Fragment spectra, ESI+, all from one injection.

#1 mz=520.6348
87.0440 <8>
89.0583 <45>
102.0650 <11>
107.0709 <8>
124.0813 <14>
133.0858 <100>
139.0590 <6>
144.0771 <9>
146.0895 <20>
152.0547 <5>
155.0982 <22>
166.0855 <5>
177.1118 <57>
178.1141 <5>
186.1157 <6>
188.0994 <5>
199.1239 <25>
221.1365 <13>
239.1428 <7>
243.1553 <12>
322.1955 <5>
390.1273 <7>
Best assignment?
By mass alone: 107.0709 C4H11O3+, 102.0650 C3H8N3O+, 87.0440 C4H7O2+. It comes off at 3.8 min.

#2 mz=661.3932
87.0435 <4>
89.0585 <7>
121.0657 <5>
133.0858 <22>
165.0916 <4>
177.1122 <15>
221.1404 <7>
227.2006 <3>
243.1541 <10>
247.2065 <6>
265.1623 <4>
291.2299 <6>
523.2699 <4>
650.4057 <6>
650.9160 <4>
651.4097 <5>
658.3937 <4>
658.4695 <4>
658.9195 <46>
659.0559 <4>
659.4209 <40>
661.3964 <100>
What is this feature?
By mass alone: 165.0916 C10H13O2+, 87.0435 C4H7O2+. It comes off at 6.3 min.

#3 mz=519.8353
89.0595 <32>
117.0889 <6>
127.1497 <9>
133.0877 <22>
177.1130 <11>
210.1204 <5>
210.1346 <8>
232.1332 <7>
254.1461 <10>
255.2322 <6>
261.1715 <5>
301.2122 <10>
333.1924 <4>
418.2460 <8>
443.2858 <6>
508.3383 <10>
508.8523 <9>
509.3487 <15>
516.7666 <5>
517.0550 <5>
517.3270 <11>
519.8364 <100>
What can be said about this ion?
By mass alone: 89.0595 C4H9O2+. Often a marker: 89.0595 (polyethylene glycol unit); isomers are possible. It comes off at 6.7 min.

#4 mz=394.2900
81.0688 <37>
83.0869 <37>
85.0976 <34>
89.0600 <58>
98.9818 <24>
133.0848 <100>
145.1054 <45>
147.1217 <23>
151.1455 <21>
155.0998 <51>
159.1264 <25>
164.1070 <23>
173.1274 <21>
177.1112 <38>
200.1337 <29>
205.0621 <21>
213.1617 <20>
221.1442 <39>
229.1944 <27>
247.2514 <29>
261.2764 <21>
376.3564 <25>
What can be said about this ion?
By mass alone: 164.1070 C10H14NO+, 89.0600 C4H9O2+. Often a marker: 89.0600 (polyethylene glycol unit); isomers are possible. It comes off at 7.1 min.

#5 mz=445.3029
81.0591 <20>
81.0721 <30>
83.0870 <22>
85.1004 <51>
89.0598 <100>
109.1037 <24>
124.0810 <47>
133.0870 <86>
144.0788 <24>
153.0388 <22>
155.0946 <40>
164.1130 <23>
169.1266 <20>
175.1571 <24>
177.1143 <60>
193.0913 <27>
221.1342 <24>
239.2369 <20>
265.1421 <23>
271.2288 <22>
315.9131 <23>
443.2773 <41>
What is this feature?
By mass alone: 89.0598 C4H9O2+, 85.1004 C6H13+. Often a marker: 89.0598 (polyethylene glycol unit); isomers are possible. It comes off at 7.4 min.

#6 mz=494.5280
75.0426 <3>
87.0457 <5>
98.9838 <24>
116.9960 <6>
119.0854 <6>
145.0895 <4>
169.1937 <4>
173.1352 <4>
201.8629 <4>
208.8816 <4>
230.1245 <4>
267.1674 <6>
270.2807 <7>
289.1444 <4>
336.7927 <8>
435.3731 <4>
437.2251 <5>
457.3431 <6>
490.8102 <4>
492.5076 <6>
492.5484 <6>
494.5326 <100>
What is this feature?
By mass alone: 169.1937 C12H25+, 119.0854 C9H11+. It comes off at 10.1 min.

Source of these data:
Source: Homo sapiens
Acquired on: maXis impact HD
Extract: 90% ethanol-water
Method: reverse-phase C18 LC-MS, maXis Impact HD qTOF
Material: stool (fecal swab)
Project: American Gut Phase 1 - Metabolomics
Keywords: human, stool, fecal, metabolome
